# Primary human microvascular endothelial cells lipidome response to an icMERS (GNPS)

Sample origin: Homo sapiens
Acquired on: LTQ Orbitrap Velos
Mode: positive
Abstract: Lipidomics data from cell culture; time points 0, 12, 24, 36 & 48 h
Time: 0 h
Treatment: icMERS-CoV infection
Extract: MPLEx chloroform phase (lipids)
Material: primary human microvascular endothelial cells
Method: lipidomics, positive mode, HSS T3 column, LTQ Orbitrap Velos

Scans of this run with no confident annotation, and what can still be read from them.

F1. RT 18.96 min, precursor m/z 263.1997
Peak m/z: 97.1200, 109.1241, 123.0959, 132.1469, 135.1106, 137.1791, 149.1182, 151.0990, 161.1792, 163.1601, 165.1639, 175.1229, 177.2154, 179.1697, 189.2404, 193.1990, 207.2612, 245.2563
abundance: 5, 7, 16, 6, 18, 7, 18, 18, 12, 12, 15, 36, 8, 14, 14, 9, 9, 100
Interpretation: The ion is C17H27O2+. This scan alone may not settle the call. Some main peaks are unassigned, so the spectrum may be mixed.

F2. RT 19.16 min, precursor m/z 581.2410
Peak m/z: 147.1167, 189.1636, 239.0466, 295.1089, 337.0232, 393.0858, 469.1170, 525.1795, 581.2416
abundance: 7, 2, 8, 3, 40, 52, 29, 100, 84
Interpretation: Mass differences fit C4H8 to 525.1795. By mass alone: 147.1167 C11H15+. Ranked ion formulas (unconfirmed): C29H43O8P2+ 0.18.

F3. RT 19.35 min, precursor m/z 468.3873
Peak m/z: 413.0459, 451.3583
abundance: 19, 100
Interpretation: Tentative composition C24H54NO7+. This scan alone may not settle the call.

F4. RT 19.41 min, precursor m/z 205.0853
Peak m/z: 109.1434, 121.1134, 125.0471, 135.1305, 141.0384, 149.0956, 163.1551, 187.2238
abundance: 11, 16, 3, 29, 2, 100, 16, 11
label: -, -, -, -, -, C10H13O+, -, -
Interpretation: Tentative composition C12H13O3+.
Possible structures for C12H12O3 [M+H]+ (probability): 0.34 4-ethyl-7-methoxycoumarin, CCc1cc(=O)oc2cc(OC)ccc12; 0.03 O=Cc1oc2c(c1C1CC1)C(=O)CCC2; 0.63 none of these

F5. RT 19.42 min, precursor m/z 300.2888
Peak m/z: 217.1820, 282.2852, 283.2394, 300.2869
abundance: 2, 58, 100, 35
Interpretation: The ion is C18H38NO2+. Some main peaks are unassigned, so the spectrum may be mixed.

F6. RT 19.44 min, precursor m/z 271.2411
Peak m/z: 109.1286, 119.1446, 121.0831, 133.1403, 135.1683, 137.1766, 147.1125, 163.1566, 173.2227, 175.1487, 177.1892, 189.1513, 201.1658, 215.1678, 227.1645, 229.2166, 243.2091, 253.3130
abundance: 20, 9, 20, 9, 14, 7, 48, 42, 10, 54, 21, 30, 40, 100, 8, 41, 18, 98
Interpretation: Tentative composition C20H31+. This scan alone may not settle the call. Some main peaks are unassigned, so the spectrum may be mixed.

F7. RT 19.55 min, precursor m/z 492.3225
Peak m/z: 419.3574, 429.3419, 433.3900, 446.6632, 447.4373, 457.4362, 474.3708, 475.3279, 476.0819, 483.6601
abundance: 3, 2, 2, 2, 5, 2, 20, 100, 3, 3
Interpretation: Tentative composition C28H47NO4P+. This scan alone may not settle the call. Some main peaks are unassigned, so the spectrum may be mixed.

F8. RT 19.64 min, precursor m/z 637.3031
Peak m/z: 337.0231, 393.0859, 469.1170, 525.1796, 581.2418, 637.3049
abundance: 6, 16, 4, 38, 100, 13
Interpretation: Mass differences fit C4H8 to 581.2418. Ranked ion formulas (unconfirmed): C29H49O15+ 0.73. The first would be C29H48O15 as [M+H]+. If C29H49O15+: assigned ions: 581.2418 C25H41O15+, 525.1796 C21H33O15+, 469.1170 C17H25O15+, 393.0859 C11H21O15+, 337.0231 C7H13O15+.
